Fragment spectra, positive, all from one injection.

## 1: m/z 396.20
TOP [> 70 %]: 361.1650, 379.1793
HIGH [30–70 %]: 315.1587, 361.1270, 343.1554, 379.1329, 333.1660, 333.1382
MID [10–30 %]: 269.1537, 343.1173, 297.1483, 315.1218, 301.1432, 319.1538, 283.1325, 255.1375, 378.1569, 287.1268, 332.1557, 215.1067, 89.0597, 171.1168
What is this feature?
By mass alone: 171.1168 C13H15+, 89.0597 C4H9O2+. Observed at 353 s.

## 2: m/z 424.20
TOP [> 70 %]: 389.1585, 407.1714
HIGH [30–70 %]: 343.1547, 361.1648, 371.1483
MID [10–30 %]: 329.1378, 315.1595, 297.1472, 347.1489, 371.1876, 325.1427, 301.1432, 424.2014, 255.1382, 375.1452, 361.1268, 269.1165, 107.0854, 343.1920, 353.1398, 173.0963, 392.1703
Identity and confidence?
By mass alone: 107.0854 C8H11+. Observed at 358 s.

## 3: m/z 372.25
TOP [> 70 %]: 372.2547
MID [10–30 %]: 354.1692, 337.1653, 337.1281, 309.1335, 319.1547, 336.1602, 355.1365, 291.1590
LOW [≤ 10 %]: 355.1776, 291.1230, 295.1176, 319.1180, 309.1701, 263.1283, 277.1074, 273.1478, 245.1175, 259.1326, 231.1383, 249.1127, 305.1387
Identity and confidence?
Unknown. Observed at 356 s.

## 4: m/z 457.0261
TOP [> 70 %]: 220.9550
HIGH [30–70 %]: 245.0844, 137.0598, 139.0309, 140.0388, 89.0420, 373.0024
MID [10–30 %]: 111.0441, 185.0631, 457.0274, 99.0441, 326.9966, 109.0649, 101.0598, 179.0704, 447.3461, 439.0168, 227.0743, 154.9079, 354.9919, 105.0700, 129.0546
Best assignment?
By mass alone: 129.0546 C6H9O3+, 111.0441 C6H7O2+, 109.0649 C7H9O+, 105.0700 C8H9+, 101.0598 C5H9O2+, 99.0441 C5H7O2+. Observed at 356 s.

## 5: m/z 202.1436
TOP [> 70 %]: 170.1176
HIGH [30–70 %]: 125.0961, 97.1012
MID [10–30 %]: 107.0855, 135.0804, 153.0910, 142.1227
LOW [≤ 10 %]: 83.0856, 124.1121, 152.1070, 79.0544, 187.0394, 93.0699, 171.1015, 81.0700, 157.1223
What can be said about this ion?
By mass alone: 170.1176 C9H16NO2+, 142.1227 C8H16NO+, 125.0961 C8H13O+, 124.1121 C8H14N+, 97.1012 C7H13+, 83.0856 C6H11+. Observed at 339 s.

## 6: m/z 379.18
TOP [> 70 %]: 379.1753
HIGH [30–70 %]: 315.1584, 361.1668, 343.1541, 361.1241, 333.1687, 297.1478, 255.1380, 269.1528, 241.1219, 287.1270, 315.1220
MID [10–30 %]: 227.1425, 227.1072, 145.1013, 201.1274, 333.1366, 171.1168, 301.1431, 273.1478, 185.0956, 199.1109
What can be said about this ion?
Likely calcium adduct ion: CaC16H34NO4Cl+. Confidence 0.55. Observed at 355 s.

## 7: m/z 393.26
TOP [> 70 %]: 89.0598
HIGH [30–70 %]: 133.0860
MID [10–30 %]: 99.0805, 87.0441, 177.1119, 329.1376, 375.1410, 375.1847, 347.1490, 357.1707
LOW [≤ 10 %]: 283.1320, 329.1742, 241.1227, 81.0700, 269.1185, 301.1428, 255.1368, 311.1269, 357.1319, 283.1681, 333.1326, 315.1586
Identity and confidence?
By mass alone: 133.0860 C6H13O3+, 99.0805 C6H11O+, 89.0598 C4H9O2+, 87.0441 C4H7O2+, 81.0700 C6H9+. Observed at 352 s.

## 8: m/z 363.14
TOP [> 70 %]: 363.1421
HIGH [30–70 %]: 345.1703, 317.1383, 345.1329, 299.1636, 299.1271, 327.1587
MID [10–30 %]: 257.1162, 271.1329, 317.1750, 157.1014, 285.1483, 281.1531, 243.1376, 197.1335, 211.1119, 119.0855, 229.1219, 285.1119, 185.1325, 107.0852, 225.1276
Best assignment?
By mass alone: 157.1014 C12H13+, 119.0855 C9H11+, 107.0852 C8H11+. Observed at 358 s.

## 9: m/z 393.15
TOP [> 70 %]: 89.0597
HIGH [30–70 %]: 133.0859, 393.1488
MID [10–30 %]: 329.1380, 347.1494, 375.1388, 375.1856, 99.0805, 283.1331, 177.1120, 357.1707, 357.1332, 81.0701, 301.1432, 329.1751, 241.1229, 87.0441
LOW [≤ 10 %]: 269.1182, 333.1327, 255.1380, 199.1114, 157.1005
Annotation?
Likely calcium adduct ion: CaC15H31NO6S+. This scan alone may not settle the call. Confidence 0.71. Observed at 352 s.

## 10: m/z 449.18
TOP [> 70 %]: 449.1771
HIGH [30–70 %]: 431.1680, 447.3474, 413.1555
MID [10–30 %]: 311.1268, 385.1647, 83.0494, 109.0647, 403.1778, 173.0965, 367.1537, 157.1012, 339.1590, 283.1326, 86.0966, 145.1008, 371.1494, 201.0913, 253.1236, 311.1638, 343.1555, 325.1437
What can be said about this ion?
By mass alone: 157.1012 C12H13+, 145.1008 C11H13+, 109.0647 C7H9O+, 86.0966 C5H12N+, 83.0494 C5H7O+. Observed at 342 s.

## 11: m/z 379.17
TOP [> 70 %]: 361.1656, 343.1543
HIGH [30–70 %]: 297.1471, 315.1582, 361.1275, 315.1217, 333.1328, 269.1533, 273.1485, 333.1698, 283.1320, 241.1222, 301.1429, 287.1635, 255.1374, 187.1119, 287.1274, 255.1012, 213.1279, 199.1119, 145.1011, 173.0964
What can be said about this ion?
Likely calcium adduct ion: CaC15H33NO5S+. Confidence 0.60. Observed at 344 s.

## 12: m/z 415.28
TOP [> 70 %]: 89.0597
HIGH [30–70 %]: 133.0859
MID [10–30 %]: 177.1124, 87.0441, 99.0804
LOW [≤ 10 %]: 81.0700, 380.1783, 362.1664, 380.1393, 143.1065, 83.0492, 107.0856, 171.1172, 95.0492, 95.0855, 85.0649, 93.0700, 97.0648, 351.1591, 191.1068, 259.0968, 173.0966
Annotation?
By mass alone: 143.1065 C8H15O2+, 133.0859 C6H13O3+, 99.0804 C6H11O+, 89.0597 C4H9O2+, 87.0441 C4H7O2+, 83.0492 C5H7O+, 81.0700 C6H9+. Observed at 358 s.

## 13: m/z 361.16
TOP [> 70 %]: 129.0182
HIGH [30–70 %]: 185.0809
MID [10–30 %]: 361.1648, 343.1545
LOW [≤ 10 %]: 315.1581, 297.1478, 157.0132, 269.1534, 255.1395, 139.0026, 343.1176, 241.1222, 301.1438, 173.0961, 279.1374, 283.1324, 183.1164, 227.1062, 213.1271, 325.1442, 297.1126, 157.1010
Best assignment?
By mass alone: 157.0132 C6H5O5+, 129.0182 C5H5O4+. Observed at 359 s.

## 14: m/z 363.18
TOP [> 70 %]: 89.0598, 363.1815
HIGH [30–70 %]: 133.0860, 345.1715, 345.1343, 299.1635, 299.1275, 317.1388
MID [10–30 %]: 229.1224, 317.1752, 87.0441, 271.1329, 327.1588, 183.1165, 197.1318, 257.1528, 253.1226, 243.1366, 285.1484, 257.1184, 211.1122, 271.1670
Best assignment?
By mass alone: 133.0860 C6H13O3+, 89.0598 C4H9O2+, 87.0441 C4H7O2+. Observed at 349 s.

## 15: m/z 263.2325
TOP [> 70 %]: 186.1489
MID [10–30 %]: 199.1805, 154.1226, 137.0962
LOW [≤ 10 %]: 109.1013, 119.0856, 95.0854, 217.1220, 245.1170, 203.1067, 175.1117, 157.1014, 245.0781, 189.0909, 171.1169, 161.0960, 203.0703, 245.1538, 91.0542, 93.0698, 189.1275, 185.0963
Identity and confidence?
No confident match or formula. Observed at 351 s.

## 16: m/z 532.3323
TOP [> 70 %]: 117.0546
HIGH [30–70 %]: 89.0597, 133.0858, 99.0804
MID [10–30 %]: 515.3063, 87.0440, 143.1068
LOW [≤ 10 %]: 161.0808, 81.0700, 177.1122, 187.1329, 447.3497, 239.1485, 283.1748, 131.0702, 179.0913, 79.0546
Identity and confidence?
By mass alone: 161.0808 C7H13O4+, 143.1068 C8H15O2+, 133.0858 C6H13O3+, 117.0546 C5H9O3+, 99.0804 C6H11O+, 89.0597 C4H9O2+, 87.0440 C4H7O2+, 81.0700 C6H9+. Observed at 357 s.

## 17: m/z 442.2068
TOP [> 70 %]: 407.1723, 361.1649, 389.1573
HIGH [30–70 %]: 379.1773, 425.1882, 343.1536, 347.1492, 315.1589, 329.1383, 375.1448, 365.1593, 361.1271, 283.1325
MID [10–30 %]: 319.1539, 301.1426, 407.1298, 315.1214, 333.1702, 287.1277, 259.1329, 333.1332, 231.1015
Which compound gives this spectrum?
No confident match or formula. Observed at 360 s.

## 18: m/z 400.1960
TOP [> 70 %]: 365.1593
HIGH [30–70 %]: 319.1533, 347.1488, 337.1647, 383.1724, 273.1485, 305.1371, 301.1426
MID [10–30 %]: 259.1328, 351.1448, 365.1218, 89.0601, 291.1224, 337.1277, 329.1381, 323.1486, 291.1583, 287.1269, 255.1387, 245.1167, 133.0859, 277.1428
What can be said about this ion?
By mass alone: 133.0859 C6H13O3+, 89.0601 C4H9O2+. Observed at 359 s.

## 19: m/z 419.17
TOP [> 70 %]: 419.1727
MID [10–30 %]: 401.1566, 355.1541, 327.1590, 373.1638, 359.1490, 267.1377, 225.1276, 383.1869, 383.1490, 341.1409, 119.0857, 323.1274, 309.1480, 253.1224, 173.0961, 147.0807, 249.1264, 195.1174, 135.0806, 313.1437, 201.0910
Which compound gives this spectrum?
Reads as metal adduct ion. Confidence 0.57. Observed at 351 s.

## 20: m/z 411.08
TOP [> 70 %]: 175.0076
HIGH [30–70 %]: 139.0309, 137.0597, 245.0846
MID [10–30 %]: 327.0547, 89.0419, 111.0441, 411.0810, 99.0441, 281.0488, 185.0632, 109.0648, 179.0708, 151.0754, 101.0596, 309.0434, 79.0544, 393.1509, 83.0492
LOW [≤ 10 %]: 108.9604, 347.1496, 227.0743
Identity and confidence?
By mass alone: 111.0441 C6H7O2+, 109.0648 C7H9O+, 101.0596 C5H9O2+, 99.0441 C5H7O2+, 83.0492 C5H7O+, 79.0544 C6H7+. Observed at 348 s.

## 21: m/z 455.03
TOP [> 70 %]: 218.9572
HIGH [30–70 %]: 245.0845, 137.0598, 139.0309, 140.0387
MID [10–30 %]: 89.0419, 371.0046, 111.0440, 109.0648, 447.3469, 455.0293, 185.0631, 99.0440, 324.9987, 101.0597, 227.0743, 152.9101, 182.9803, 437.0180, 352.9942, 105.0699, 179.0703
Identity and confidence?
By mass alone: 111.0440 C6H7O2+, 109.0648 C7H9O+, 105.0699 C8H9+, 101.0597 C5H9O2+, 99.0440 C5H7O2+. Observed at 356 s.

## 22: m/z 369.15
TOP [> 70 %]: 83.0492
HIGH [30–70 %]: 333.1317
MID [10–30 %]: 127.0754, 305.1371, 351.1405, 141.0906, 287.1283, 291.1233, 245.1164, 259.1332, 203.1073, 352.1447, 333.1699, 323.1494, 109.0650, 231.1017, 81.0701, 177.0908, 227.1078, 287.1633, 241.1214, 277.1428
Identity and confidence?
Likely calcium adduct ion: CaC13H31NO6S+. Confidence 0.53. Observed at 341 s.

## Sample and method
Source given for the study: environmental samples
Instrument: Q Exactive
Preparation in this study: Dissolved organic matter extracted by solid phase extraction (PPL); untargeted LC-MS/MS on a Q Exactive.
Sample: material: coral reef dissolved organic matter (PPL extract); setting: coral reef incubation experiment; extract: solid phase extraction PPL
Project: Coral reef DOM - REACTOME Hawaii 2017
Keywords: Coral, Incubation, Marine DOM
